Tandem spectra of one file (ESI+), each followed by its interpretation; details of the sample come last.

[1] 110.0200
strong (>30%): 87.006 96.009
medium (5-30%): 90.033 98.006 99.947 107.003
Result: Reads as magnesium adduct ion (MgC2H4N3O+). A better scan would help confirm this. Estimated probability 0.90. RT 4.0 min.

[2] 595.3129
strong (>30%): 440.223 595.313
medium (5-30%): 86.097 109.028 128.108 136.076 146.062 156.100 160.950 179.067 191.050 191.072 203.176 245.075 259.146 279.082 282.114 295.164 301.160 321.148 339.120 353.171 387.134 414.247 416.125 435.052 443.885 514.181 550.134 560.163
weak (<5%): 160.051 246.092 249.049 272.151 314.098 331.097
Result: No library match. Formula: undetermined. Small ions: 136.076 C8H10NO+, 86.097 C5H12N+. Commonly read as 86.097 (leucine or isoleucine immonium), though other structures fit. RT 4.3 min.

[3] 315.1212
strong (>30%): 149.060 [C9H9O2+]
medium (5-30%): 106.039 150.069 168.991 173.123 186.925 198.969 206.082 219.021 225.091 [C15H13O2+ loss of C3H6O3] 231.102 [C14H15O3+ loss of C4H4O2] 245.124 254.174 263.081 272.213 274.133 277.981 290.170 311.909
Result: Tentatively Diethylene glycol dibenzoate, O=C(OCCOCCOC(=O)c1ccccc1)c1ccccc1 or a related isomer (C18H18O5, [M+H]+). A better scan would help confirm this. Estimated probability 0.66. RT 4.0 min.
Structure candidates for C18H18O5 [M+H]+, most likely first: Diethylene glycol dibenzoate, O=C(OCCOCCOC(=O)c1ccccc1)c1ccccc1: 0.42 | none of these: 0.58

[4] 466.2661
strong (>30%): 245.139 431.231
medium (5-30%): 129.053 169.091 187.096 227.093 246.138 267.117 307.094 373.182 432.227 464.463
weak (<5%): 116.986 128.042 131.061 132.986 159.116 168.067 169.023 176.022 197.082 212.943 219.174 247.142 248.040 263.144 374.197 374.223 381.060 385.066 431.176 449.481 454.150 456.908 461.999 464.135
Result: Composition C21H40NO10+; not identified further. A better scan would help confirm this. RT 4.3 min.

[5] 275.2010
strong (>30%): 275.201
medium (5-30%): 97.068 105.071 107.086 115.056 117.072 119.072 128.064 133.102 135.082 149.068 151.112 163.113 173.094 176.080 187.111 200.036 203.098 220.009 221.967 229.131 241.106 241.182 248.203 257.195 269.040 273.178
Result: [M+H]+ of C18H26O2; best candidate, uncertain: Nandrolone, CC12CCC3C4CCC(=O)C=C4CCC3C1CCC2O. RT 4.1 min.

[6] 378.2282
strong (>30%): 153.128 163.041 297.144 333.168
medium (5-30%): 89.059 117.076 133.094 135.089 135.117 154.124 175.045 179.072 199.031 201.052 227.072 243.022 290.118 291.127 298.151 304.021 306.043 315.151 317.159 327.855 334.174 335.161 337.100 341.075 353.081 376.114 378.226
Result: Best ion formula, uncertain: C21H32NO5+. RT 4.4 min.

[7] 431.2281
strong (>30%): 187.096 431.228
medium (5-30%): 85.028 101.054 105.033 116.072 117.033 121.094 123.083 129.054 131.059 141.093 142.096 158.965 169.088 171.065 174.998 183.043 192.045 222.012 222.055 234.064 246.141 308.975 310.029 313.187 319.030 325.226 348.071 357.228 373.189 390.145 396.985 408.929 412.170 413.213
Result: Best ion formula, uncertain: C21H35O9+. RT 4.2 min.

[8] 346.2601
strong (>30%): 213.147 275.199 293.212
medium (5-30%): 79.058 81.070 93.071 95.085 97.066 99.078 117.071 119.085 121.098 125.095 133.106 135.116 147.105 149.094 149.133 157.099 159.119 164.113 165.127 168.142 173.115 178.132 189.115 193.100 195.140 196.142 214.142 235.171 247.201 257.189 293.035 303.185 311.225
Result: Best ion formula, uncertain: C18H36NO5+. A better scan would help confirm this. RT 4.1 min.

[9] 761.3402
strong (>30%): 761.341 [precursor]
medium (5-30%): 167.071 [C9H11O3+] 175.040 [C10H7O3+] 207.062 254.026 281.115 325.113 337.108 339.084 339.120 340.131 355.118 369.122 373.154 409.193 438.709 468.109 515.112 [C30H20NaO7+] 597.698 599.203 648.991 712.708 736.849 742.345 758.625
weak (<5%): 158.074 195.065 314.069 343.047 351.122 361.167 363.969 365.034 397.119 661.662 734.349
Result: Best ion formula, uncertain: C39H46N8NaO7+. This ion alone may not settle the call. Estimated probability 0.62. RT 3.9 min.

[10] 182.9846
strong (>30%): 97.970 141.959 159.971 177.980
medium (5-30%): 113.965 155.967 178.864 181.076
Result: Likely inorganic or metal-containing ion. Estimated probability 0.80. RT 4.1 min.

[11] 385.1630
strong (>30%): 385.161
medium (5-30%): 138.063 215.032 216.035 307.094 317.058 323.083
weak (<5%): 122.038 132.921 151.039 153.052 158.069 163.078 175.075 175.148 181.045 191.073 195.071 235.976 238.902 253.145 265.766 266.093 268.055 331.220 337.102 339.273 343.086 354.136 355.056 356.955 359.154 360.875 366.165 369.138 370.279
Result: Best ion formula, uncertain: C20H26NaO6+. RT 4.1 min.

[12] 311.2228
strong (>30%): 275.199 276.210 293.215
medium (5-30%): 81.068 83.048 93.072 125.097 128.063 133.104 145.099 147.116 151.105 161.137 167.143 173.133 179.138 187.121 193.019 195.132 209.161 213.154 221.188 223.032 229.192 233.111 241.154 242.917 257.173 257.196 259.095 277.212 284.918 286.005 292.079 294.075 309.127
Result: Best ion formula, uncertain: C18H31O4+. A better scan would help confirm this. Some main peaks are unassigned, so the spectrum may be mixed. RT 4.1 min.

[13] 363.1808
strong (>30%): 193.049 [C10H9O4+]
medium (5-30%): 107.091 133.027 135.115 136.120 137.059 [C8H9O2+] 149.027 149.063 153.123 158.019 194.055 197.039 221.061 250.977 260.102 261.081 274.932 302.143 327.149 338.988
weak (<5%): 151.105 161.022 163.077 178.024 178.078 190.994 203.051 306.116 328.158 329.848
Result: C20H27O6+; most likely C20H26O6 as [M+H]+. No structure assigned. Likely class: Coumarins and derivatives. Estimated probability 0.85. RT 4.1 min.
Structure candidates for C20H26O6 [M+H]+, most likely first: COc1c(OCC=C(C)CCC(O)C(C)(C)O)ccc2ccc(=O)oc12: 0.08 | COc1cc2ccc(=O)oc2cc1OCC=C(C)CCC(O)C(C)(C)O: 0.04 | none of these: 0.88

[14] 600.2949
strong (>30%): 179.049 275.198 600.299 [precursor]
medium (5-30%): 120.986 121.034 131.082 [C5H11N2O2+] 161.099 [C8H17OS+] 162.021 167.070 [C9H11O3+] 169.098 170.030 [C3H8NO7+] 181.063 [C11H7N3+•] 191.069 [C9H9N3O2+•] 198.133 203.153 205.085 206.097 [C15H12N+] 209.086 243.119 283.053 [C15H11N2O2S+] 287.050 298.240 [C20H30N2+•] 301.232 [C16H33N2OS+] 304.079 308.085 [C17H14N3OS+] 320.994 [C13H7NO7S+•] 331.122 [C15H23O6S+] 350.072 371.090 [C15H19N2O7S+] 379.217 [C18H35O6S+] 393.265 [C23H37O5+] 462.464 489.751 542.107 556.909 573.165
Result: C28H46N3O9S+; most likely C28H45N3O9S as [M+H]+. No structure assigned. A better scan would help confirm this. Estimated probability 0.72. RT 4.4 min.

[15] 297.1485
strong (>30%): 107.086 [C8H11+] 135.116 [C10H15+] 163.038 [C9H7O3+] 213.053 241.090 297.148 [precursor]
medium (5-30%): 77.037 93.068 105.037 109.103 111.120 119.040 123.071 125.097 [C8H13O+] 129.070 [C10H9+] 131.999 134.976 136.055 141.000 147.047 166.985 173.015 175.034 187.038 189.062 199.039 [C12H7O3+ loss of C7H14] 200.044 203.071 [C12H11O3+ loss of C7H10] 203.874 214.063 [C13H10O3+•] 215.073 217.122 [C14H17O2+ loss of C5H4O] 223.086 230.082 255.105 281.145
Result: C19H21O3+; most likely C19H20O3 as [M+H]+. No structure assigned. Estimated probability 0.78. RT 4.4 min.
Structure candidates for C19H22O4 [M+H-H2O]+, most likely first: Anisocoumarin h, CC(C)=CC(O)CC(C)=CCOc1ccc2ccc(=O)oc2c1: 0.08 | 7-(4-hydroxy-3,7-dimethylocta-2,6-dienoxy)chromen-2-one, CC(C)=CCC(O)C(C)=CCOc1ccc2ccc(=O)oc2c1: 0.05 | C=C(C)C(O)CCC(C)=CCOc1ccc2ccc(=O)oc2c1: 0.05 | 7-(8-hydroxy-3,7-dimethylocta-2,6-dienoxy)chromen-2-one, CC(=CCCC(C)=CCOc1ccc2ccc(=O)oc2c1)CO: 0.03 | none of these: 0.79

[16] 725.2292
strong (>30%): 389.089 419.135 [C21H23O9+]
medium (5-30%): 109.025 175.037 207.067 239.065 325.114 [C12H21O10+] 331.049 337.105 340.118 341.139 [C20H21O5+] 355.116 374.062 404.106 420.139 544.291 725.234 [precursor]
weak (<5%): 131.048 177.063 184.055 195.064 311.087 317.210 [C20H29O3+] 332.163 360.328 379.766 385.154 404.068 404.975 418.096 454.651 461.414 502.259 509.191 559.715 721.926
Result: C33H41O18+; most likely C33H40O18 as [M+H]+. No structure assigned. A better scan would help confirm this. Estimated probability 0.74. RT 4.1 min.
Structure candidates for C33H40O18 [M+H]+, most likely first: Natsudaidain 3-(4-O-3-hydroxy-3-methylglutaroylglucoside), COc1ccc(-c2oc3c(OC)c(OC)c(OC)c(OC)c3c(=O)c2OC2OC(CO)C(OC(=O)CC(C)(O)CC(=O)O)C(O)C2O)cc1OC: 0.15 | COc1ccc(-c2oc3c(OC)c(OC)c(OC)c(OC)c3c(=O)c2OC2OC(COC(=O)CC(C)(O)CC(=O)O)C(O)C(O)C2O)cc1OC: 0.06 | none of these: 0.79

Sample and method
Organism or sample type: Citrus sinensis
Mass spectrometer: maXis 4G
Preparation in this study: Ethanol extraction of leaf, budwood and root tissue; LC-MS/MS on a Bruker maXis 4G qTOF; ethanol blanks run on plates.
Sample metadata: extract: ethanol; strain: Ruby Red scion; genotype: rootstock 897 (Cleo x Flying Dragon Trifoliate); health: Sick; setting: orchard grove; material: Budwood; disease rating: 4
Dataset: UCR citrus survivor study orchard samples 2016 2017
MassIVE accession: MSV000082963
